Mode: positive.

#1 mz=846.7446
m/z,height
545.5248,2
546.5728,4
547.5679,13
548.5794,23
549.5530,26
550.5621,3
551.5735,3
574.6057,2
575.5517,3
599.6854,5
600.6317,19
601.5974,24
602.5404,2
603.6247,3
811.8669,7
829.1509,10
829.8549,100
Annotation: Best ion formula, uncertain: C53H98NO6+. What was isolated is the M+2 isotope of that ion. Retention 26.8 min.

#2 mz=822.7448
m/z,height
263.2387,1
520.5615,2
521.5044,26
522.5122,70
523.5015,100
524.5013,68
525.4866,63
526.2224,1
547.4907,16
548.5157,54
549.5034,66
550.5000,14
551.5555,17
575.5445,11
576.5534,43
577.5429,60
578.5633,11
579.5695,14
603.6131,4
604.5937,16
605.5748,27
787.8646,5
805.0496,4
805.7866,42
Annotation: Best ion formula, uncertain: C51H98NO6+. What was isolated is the M+2 isotope of that ion. Retention 27.2 min.

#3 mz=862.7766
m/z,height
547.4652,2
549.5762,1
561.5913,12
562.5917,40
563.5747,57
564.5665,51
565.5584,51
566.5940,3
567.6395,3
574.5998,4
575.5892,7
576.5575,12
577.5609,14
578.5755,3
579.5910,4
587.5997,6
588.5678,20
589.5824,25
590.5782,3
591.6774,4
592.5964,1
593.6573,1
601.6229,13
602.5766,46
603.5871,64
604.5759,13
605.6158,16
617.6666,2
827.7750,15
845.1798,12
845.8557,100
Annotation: Best ion formula, uncertain: C54H102NO6+. What was isolated is the M+2 isotope of that ion. Retention 27.6 min.

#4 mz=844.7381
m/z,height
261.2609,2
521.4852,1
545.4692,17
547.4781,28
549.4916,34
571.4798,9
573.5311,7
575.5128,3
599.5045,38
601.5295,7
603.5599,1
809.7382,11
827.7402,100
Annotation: Ion formula C53H98NO6+; adduct and structure open. Class: Glycerolipids. This scan alone may not settle the call. Estimated probability 0.98. Retention 26.9 min.
Fragment ions: 827.7402 C53H97NO5+•; 599.5045 C39H67O4+

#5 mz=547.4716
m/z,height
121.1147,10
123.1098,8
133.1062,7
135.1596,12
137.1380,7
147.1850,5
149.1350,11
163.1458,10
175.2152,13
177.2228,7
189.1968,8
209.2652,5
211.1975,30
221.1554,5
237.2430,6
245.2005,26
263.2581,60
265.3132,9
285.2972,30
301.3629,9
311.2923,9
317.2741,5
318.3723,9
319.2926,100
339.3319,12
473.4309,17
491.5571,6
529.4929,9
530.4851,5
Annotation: Best ion formula, uncertain: C35H63O4+. This scan alone may not settle the call. Retention 26.8 min.

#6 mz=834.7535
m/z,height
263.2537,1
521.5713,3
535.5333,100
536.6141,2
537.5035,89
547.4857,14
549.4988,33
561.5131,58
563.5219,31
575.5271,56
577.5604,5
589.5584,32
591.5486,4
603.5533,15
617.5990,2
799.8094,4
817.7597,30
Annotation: Best ion formula, uncertain: C52H100NO6+. Estimated probability 0.77. Retention 27.4 min.
Fragment ions: 603.5533 C36H75O6+; 589.5584 C39H73O3+; 561.5131 C36H67NO3+•

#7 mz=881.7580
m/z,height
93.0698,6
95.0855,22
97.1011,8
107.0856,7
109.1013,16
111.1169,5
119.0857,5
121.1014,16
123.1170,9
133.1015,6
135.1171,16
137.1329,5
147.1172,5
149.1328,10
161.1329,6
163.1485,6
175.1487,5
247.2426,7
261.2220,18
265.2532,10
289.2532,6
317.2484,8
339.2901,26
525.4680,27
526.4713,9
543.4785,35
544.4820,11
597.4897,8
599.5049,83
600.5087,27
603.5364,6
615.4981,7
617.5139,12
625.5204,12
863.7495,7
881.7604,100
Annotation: C57H101O6+; most likely C57H100O6 as [M+H]+. No structure assigned. Estimated probability 0.87. Retention 27.4 min.
Fragment ions: 881.7604 precursor; 863.7495 C57H99O5+ loss of H2O; 625.5204 C41H69O4+; 617.5139 C39H69O5+; 615.4981 C39H67O5+; 603.5364 C39H71O4+; 599.5049 C39H67O4+; 597.4897 C39H65O4+; 543.4785 C36H63O3+; 525.4680 C36H61O2+; 339.2901 C21H39O3+; 317.2484 C21H33O2+; 289.2532 C20H33O+; 265.2532 C18H33O+; 261.2220 C18H29O+; 247.2426 C18H31+; 175.1487 C13H19+; 163.1485 C12H19+; 161.1329 C12H17+; 149.1328 C11H17+; 147.1172 C11H15+; 137.1329 C10H17+; 135.1171 C10H15+; 133.1015 C10H13+; 123.1170 C9H15+; 121.1014 C9H13+; 119.0857 C9H11+; 111.1169 C8H15+; 109.1013 C8H13+; 107.0856 C8H11+; 97.1011 C7H13+; 95.0855 C7H11+; 93.0698 C7H9+

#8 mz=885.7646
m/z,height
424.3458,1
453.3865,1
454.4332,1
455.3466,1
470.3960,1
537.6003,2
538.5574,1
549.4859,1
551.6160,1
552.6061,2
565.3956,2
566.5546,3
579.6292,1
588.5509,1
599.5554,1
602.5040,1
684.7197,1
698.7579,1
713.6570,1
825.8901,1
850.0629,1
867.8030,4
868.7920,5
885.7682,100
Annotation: Best ion formula, uncertain: C55H101N2O6+. Another ion of the same compound would help confirm this. Retention 26.8 min.

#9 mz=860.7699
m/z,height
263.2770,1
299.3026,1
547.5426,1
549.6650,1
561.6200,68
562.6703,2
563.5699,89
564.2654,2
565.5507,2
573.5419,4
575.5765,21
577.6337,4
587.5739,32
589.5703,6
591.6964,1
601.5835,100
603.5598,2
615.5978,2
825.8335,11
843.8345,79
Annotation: Best ion formula, uncertain: C54H102NO6+. Retention 27.5 min.

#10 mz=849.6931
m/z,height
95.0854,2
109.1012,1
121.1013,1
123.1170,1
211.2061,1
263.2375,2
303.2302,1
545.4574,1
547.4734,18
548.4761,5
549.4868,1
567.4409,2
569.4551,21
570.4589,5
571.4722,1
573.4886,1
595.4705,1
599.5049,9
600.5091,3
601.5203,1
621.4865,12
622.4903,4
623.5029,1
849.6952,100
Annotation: Best ion formula, uncertain: C53H94NaO6+. Retention 26.8 min.
Fragment ions: 849.6952 precursor; 621.4865 C39H66NaO4+; 599.5049 C39H67O4+; 547.4734 C35H63O4+; 545.4574 C35H61O4+; 303.2302 C18H32NaO2+; 263.2375 C18H31O+; 211.2061 C14H27O+; 123.1170 C9H15+; 109.1012 C8H13+; 95.0854 C7H11+

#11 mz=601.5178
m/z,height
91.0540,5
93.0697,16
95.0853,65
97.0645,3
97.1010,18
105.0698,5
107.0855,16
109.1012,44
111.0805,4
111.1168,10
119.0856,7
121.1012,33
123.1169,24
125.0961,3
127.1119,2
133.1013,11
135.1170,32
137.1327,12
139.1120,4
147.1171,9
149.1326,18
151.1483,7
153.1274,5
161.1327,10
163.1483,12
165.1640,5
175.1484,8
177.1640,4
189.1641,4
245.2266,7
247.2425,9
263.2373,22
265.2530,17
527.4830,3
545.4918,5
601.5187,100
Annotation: C39H69O4+; most likely C39H70O5 as [M+H-H2O]+. No structure assigned. Estimated probability 0.85. Retention 27.3 min.
Fragment ions: 601.5187 precursor; 545.4918 C36H65O3+ loss of C3H4O; 527.4830 C36H63O2+ loss of C3H6O2; 265.2530 C18H33O+; 263.2373 C18H31O+; 247.2425 C18H31+; 245.2266 C18H29+; 189.1641 C14H21+; 177.1640 C13H21+; 175.1484 C13H19+; 165.1640 C12H21+; 163.1483 C12H19+; 161.1327 C12H17+; 153.1274 C10H17O+; 151.1483 C11H19+; 149.1326 C11H17+; 147.1171 C11H15+; 139.1120 C9H15O+; 137.1327 C10H17+; 135.1170 C10H15+; 133.1013 C10H13+; 125.0961 C8H13O+; 123.1169 C9H15+; 121.1012 C9H13+; 119.0856 C9H11+; 111.1168 C8H15+; 111.0805 C7H11O+; 109.1012 C8H13+; 107.0855 C8H11+; 105.0698 C8H9+; 97.1010 C7H13+; 97.0645 C6H9O+; 95.0853 C7H11+; 93.0697 C7H9+; 91.0540 C7H7+

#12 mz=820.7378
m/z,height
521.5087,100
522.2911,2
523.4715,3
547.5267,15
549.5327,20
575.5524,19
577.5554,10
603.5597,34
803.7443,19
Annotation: Best ion formula, uncertain: C51H98NO6+. Much of the strong signal is not assigned to this ion. Retention 27.2 min.

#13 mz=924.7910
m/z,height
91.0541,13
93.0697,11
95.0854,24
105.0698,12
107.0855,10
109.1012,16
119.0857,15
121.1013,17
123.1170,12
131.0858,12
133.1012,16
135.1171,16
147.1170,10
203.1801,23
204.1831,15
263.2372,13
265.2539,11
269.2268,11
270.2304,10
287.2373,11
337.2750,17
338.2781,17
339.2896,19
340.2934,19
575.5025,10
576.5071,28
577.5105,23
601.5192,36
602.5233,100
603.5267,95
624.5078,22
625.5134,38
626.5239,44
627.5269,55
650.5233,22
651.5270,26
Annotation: Ion formula C59H104NO6+; adduct and structure open. What was isolated is the M+2 isotope of that ion. Retention 27.2 min.

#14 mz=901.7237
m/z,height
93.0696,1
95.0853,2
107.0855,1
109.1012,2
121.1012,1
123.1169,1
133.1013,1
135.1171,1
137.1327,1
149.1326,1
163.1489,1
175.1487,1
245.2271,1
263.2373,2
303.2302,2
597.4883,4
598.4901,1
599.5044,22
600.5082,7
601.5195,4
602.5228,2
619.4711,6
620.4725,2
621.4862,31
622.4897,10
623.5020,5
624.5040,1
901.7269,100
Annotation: Best ion formula, uncertain: C57H98NaO6+. Retention 26.9 min.
Fragment ions: 901.7269 precursor; 599.5044 C39H67O4+; 303.2302 C18H32NaO2+; 263.2373 C18H31O+; 123.1169 C9H15+; 109.1012 C8H13+; 95.0853 C7H11+

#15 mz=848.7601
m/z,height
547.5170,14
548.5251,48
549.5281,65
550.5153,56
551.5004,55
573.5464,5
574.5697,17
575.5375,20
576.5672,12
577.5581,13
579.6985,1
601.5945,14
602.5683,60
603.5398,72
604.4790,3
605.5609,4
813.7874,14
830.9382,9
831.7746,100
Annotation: Ion formula C53H100NO6+; adduct and structure open. What was isolated is the M+2 isotope of that ion. Retention 27.2 min.

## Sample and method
Organism: Homo sapiens
Acquired on: LTQ Velos ETD
Study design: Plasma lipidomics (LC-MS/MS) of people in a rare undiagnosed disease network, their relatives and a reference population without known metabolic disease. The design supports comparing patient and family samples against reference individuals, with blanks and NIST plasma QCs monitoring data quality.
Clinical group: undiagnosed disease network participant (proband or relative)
Method: LC-MS/MS lipidomics positive mode
Material: blood plasma
Data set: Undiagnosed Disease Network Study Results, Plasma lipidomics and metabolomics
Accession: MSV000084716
